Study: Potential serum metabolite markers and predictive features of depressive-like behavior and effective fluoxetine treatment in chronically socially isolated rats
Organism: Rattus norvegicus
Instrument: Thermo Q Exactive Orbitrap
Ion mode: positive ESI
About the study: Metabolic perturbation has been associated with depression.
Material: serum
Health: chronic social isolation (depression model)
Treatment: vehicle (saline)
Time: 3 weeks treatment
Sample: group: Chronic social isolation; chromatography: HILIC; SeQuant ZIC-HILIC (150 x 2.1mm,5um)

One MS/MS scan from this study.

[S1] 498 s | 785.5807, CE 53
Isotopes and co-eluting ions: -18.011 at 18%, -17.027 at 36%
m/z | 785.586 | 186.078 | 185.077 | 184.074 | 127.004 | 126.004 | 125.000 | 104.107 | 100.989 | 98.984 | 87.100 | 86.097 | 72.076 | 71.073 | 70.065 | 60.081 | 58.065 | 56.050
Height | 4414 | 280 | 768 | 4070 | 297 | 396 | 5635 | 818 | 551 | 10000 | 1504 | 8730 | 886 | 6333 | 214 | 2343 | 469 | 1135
ann | C43H82N2O8P+ precursor | - | - | C5H15NO4P+ | - | - | C2H6O4P+ | C5H14NO+ | - | H4O4P+ | - | C5H12N+ | - | - | - | C3H10N+ | C3H8N+ | C3H6N+
Interpretation: Best ion formula, uncertain: C43H82N2O8P+. This ion alone may not settle the call.
